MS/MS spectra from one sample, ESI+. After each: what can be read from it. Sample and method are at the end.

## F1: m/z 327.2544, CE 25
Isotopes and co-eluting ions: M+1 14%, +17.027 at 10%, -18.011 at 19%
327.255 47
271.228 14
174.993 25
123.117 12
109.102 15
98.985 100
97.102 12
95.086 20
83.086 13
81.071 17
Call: Composition C19H35O4+; not identified further. A better scan would help confirm this. Elutes at 404 s.

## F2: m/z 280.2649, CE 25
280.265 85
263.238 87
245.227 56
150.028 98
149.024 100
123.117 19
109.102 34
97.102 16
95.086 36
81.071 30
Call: Composition C18H34NO+; not identified further. The spectrum may be mixed. Elutes at 405 s.

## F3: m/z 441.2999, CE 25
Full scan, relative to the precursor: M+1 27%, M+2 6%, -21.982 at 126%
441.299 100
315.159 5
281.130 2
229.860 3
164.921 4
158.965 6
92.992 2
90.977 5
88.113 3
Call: Composition C26H42NaO4+; not identified further. A better scan would help confirm this. Elutes at 405 s.

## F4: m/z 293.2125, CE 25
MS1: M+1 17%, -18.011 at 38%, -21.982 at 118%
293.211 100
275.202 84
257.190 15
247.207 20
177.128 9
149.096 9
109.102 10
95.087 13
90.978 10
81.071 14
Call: Mass differences fit CH2O2 to 247.207. By mass alone: 109.102 C8H13+, 95.087 C7H11+, 81.071 C6H9+. Formula: undetermined. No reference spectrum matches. Elutes at 406 s.

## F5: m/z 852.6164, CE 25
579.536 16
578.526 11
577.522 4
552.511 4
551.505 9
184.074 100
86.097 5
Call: Likely the lipid PC 40:5;O (C48H86NO9P, [M+H]+). The spectrum may be mixed. Elutes at 406 s.
Peak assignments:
- 86.097: C5H12N+
- 184.074: C5H15NO4P+
- 577.522: C37H69O4+

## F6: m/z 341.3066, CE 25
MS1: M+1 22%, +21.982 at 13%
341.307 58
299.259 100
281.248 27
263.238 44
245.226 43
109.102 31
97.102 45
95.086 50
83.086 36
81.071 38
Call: Ion C21H41O3+, likely [M+H]+ of C21H40O3; structure open. Elutes at 406 s.
Peak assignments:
- 81.071: C6H9+
- 83.086: C6H11+
- 95.086: C7H11+
- 97.102: C7H13+
- 109.102: C8H13+
- 341.307: C21H41O3+ (precursor)

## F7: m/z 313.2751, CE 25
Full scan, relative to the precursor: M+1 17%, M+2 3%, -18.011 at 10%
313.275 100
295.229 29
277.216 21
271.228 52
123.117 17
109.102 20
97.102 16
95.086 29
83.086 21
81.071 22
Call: Composition C19H37O3+; not identified further. May be an in-source fragment. Elutes at 406 s.
Peak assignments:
- 81.071: C6H9+
- 83.086: C6H11+
- 95.086: C7H11+
- 97.102: C7H13+
- 109.102: C8H13+
- 123.117: C9H15+
- 313.275: C19H37O3+ (precursor)

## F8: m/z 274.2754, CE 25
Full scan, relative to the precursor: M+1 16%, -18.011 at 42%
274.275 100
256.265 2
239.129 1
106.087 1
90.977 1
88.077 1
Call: Tentatively Lauryldiethanolamine, CCCCCCCCCCCCN(CCO)CCO or a related isomer (C16H35NO2, [M+H]+). Elutes at 407 s.
Possible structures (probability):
- Lauryldiethanolamine, CCCCCCCCCCCCN(CCO)CCO as [M+H]+ (0.58)
- Palmitic acid, CCCCCCCCCCCCCCCC(=O)O as [M+NH4]+ (0.04)
- other (0.38)
Peak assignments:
- 88.077: C4H10NO+
- 106.087: C4H12NO2+
- 256.265: C16H34NO+ loss of H2O
- 274.275: C16H36NO2+ (precursor)

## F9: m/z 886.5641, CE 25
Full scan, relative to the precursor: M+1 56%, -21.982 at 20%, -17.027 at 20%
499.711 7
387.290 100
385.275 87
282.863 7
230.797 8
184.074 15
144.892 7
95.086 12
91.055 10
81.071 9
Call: Composition C50H81NO10P+; not identified further. Likely class: Glycerophospholipids. A better scan would help confirm this. Elutes at 407 s.
Peak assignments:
- 81.071: C6H9+
- 91.055: C7H7+
- 95.086: C7H11+
- 184.074: C5H15NO4P+

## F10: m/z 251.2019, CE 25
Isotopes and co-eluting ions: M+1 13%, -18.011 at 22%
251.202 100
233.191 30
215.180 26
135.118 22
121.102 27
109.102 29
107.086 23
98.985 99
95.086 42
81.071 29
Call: Composition C16H27O2+; not identified further. Elutes at 407 s.
Peak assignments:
- 81.071: C6H9+
- 95.086: C7H11+
- 107.086: C8H11+
- 109.102: C8H13+
- 135.118: C10H15+
- 215.180: C16H23+ loss of 2 H2O
- 251.202: C16H27O2+ (precursor)

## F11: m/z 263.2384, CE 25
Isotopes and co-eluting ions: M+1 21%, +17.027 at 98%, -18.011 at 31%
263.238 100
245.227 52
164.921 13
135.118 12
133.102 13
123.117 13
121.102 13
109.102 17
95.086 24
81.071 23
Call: By mass alone: 135.118 C10H15+, 133.102 C10H13+, 123.117 C9H15+, 109.102 C8H13+, 95.086 C7H11+, 81.071 C6H9+. Formula: undetermined. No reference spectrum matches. Elutes at 408 s.

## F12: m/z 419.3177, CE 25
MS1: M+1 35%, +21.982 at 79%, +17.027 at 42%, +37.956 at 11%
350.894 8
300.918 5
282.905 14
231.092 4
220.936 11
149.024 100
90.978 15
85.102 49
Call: [M+H]+ of C26H42O4; probably Diisononyl phthalate, CC(C)CCCCCCOC(=O)c1ccccc1C(=O)OCCCCCCC(C)C or a near isomer. Likely class: Benzene and substituted derivatives. Elutes at 408 s.
Possible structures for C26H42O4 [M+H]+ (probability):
- Diisononyl phthalate, CC(C)CCCCCCOC(=O)c1ccccc1C(=O)OCCCCCCC(C)C (0.39)
- Bis(3,5,5-trimethylhexyl) phthalate, CC(CCOC(=O)c1ccccc1C(=O)OCCC(C)CC(C)(C)C)CC(C)(C)C (0.04)
- other (0.57)
Peak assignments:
- 85.102: C6H13+
- 149.024: C8H5O3+

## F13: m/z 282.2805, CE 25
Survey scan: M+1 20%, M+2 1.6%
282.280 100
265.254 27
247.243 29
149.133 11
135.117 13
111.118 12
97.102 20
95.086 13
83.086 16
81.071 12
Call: Composition C18H36NO+; not identified further. Likely class: Fatty Acyls. Elutes at 409 s.
Peak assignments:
- 81.071: C6H9+
- 83.086: C6H11+
- 95.086: C7H11+
- 97.102: C7H13+
- 111.118: C8H15+
- 135.117: C10H15+
- 149.133: C11H17+
- 282.280: C18H36NO+ (precursor)

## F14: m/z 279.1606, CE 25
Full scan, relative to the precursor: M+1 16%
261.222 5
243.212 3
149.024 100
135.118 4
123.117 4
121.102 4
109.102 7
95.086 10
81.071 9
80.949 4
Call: Ion C16H23O4+, likely [M+H]+ of C16H22O4; structure open. Likely class: Benzene and substituted derivatives. Elutes at 409 s.
Possible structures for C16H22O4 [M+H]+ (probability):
- Dibutyl phthalate, CCCCOC(=O)c1ccccc1C(=O)OCCCC (0.30)
- Diisobutyl phthalate, CC(C)COC(=O)c1ccccc1C(=O)OCC(C)C (0.06)
- other (0.64)
Peak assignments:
- 81.071: C6H9+
- 95.086: C7H11+
- 109.102: C8H13+
- 123.117: C9H15+
- 149.024: C8H5O3+

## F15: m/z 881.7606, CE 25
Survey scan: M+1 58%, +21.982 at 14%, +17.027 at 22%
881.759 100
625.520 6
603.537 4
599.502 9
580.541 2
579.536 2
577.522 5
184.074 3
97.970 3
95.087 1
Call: By mass alone: 95.087 C7H11+. Formula: undetermined. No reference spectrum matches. Elutes at 409 s.

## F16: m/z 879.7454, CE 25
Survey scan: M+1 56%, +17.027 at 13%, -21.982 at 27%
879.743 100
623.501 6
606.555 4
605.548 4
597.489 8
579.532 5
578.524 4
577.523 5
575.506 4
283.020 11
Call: Composition C55H100NaO6+; not identified further. A better scan would help confirm this. Elutes at 409 s.

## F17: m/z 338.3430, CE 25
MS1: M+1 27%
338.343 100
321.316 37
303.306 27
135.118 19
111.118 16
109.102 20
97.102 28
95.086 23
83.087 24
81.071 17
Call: Composition C22H44NO+; not identified further. Likely class: Fatty Acyls. Elutes at 410 s.
Peak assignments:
- 81.071: C6H9+
- 83.087: C6H11+
- 95.086: C7H11+
- 97.102: C7H13+
- 109.102: C8H13+
- 111.118: C8H15+
- 135.118: C10H15+
- 338.343: C22H44NO+ (precursor)

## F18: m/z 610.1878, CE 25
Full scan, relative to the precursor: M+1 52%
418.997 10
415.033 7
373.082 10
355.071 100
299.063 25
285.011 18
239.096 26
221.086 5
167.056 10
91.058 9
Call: Likely siloxane background ion. Elutes at 411 s.

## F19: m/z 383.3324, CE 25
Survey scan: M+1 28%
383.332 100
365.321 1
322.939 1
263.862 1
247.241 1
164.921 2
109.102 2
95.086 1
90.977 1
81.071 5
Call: Composition C27H43O+; not identified further. A better scan would help confirm this. Elutes at 412 s.

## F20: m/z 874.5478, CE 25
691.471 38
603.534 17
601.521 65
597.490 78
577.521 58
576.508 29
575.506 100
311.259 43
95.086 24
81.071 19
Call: Composition C45H81NO13P+; not identified further. Likely class: Glycerophospholipids. A better scan would help confirm this. The spectrum may be mixed. Elutes at 412 s.
Peak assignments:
- 81.071: C6H9+
- 95.086: C7H11+
- 575.506: C37H67O4+

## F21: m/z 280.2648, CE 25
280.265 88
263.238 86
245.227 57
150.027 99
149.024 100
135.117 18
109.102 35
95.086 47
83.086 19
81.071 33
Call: Composition C18H34NO+; not identified further. Likely class: Fatty Acyls. The spectrum may be mixed. Elutes at 412 s.
Peak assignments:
- 81.071: C6H9+
- 83.086: C6H11+
- 95.086: C7H11+
- 109.102: C8H13+
- 135.117: C10H15+
- 245.227: C18H29+ loss of H2O + NH3
- 263.238: C18H31O+ loss of NH3
- 280.265: C18H34NO+ (precursor)

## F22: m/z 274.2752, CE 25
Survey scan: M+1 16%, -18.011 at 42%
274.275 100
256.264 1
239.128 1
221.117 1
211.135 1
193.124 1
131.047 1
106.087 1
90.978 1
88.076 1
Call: Composition C16H36NO2+; not identified further. Elutes at 413 s.

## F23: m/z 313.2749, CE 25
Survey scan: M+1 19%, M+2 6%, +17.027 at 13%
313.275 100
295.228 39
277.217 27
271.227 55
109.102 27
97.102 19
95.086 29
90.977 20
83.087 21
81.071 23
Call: Composition C19H37O3+; not identified further. May be an in-source fragment. Elutes at 413 s.
Peak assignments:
- 81.071: C6H9+
- 83.087: C6H11+
- 95.086: C7H11+
- 97.102: C7H13+
- 109.102: C8H13+
- 313.275: C19H37O3+ (precursor)

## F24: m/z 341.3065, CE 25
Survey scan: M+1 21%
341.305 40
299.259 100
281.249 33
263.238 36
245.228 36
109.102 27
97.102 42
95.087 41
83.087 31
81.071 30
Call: Ion C21H41O3+, likely [M+H]+ of C21H40O3; structure open. Elutes at 413 s.
Peak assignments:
- 81.071: C6H9+
- 83.087: C6H11+
- 95.087: C7H11+
- 97.102: C7H13+
- 109.102: C8H13+
- 245.228: C18H29+ loss of C3H12O3
- 263.238: C18H31O+ loss of C3H10O2
- 341.305: C21H41O3+ (precursor)

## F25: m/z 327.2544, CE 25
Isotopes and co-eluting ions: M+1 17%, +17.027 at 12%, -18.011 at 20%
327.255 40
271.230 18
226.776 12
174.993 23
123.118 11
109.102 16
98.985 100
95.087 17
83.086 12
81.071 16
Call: Composition C19H35O4+; not identified further. A better scan would help confirm this. Elutes at 414 s.

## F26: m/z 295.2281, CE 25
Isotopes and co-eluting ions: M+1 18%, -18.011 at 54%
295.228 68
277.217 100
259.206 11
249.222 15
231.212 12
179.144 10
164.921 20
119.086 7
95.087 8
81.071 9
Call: Ion C18H31O3+, likely [M+H]+ of C18H30O3; structure open. Elutes at 414 s.

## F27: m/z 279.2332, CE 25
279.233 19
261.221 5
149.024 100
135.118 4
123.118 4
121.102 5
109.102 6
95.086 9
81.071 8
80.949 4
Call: Composition C18H31O2+; not identified further. Some main peaks are unassigned, so the spectrum may be mixed. The spectrum may be mixed. Elutes at 414 s.

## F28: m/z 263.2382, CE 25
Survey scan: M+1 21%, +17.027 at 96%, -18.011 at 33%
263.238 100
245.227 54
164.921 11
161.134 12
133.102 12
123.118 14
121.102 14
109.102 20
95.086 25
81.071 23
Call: Mass differences fit H2O to 245.227. Candidate ion formulas, none certain: C18H31O+ (score 0.97, explains 78%). Assuming C18H31O+: fragments: 245.227 C18H29+, 161.134 C12H17+, 133.102 C10H13+, 123.118 C9H15+, 109.102 C8H13+, 95.086 C7H11+, 81.071 C6H9+. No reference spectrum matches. Elutes at 415 s.

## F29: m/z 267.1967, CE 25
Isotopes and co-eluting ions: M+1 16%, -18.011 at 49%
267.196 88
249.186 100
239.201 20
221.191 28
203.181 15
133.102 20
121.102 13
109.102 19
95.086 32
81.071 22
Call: Mass differences fit CH2O2 to 221.191, CH2O2 + H2O to 203.181. By mass alone: 133.102 C10H13+, 109.102 C8H13+, 95.086 C7H11+, 81.071 C6H9+. Formula: undetermined. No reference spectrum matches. Elutes at 415 s.

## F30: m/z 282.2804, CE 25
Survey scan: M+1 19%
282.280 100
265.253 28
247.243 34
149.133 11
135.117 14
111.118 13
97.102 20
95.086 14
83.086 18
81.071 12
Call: Composition C18H36NO+; not identified further. Likely class: Fatty Acyls. Elutes at 416 s.
Peak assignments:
- 81.071: C6H9+
- 83.086: C6H11+
- 95.086: C7H11+
- 97.102: C7H13+
- 111.118: C8H15+
- 135.117: C10H15+
- 149.133: C11H17+
- 282.280: C18H36NO+ (precursor)

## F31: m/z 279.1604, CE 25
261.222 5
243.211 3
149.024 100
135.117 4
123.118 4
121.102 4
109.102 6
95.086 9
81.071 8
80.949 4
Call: Ion C16H23O4+, likely [M+H]+ of C16H22O4; structure open. Likely class: Benzene and substituted derivatives. The spectrum may be mixed. Elutes at 416 s.
Possible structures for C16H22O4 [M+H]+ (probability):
- Dibutyl phthalate, CCCCOC(=O)c1ccccc1C(=O)OCCCC (0.30)
- Diisobutyl phthalate, CC(C)COC(=O)c1ccccc1C(=O)OCC(C)C (0.06)
- other (0.64)
Peak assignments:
- 81.071: C6H9+
- 95.086: C7H11+
- 109.102: C8H13+
- 123.118: C9H15+
- 149.024: C8H5O3+

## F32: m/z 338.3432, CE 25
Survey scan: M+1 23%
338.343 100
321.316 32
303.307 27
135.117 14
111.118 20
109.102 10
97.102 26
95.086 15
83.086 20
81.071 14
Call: Composition C22H44NO+; not identified further. Elutes at 417 s.
Peak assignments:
- 81.071: C6H9+
- 83.086: C6H11+
- 95.086: C7H11+
- 97.102: C7H13+
- 109.102: C8H13+
- 111.118: C8H15+
- 135.117: C10H15+
- 303.307: C22H39+ loss of H2O + NH3
- 338.343: C22H44NO+ (precursor)

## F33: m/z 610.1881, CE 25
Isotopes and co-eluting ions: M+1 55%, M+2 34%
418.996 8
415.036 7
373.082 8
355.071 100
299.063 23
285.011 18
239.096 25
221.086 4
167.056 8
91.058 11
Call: Likely siloxane background ion. Elutes at 418 s.

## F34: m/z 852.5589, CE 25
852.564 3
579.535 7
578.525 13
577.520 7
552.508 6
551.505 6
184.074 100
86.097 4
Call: A weak lead: PC 42:11, C50H78NO8P, [M+H]+. The spectrum may be mixed. Elutes at 418 s.
Peak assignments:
- 86.097: C5H12N+
- 184.074: C5H15NO4P+
- 852.564: C50H79NO8P+ (precursor)

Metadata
Instrument: Thermo Q Exactive Plus Orbitrap
Run type: pooled QC
Method: positive mode, reversed phase C18
Run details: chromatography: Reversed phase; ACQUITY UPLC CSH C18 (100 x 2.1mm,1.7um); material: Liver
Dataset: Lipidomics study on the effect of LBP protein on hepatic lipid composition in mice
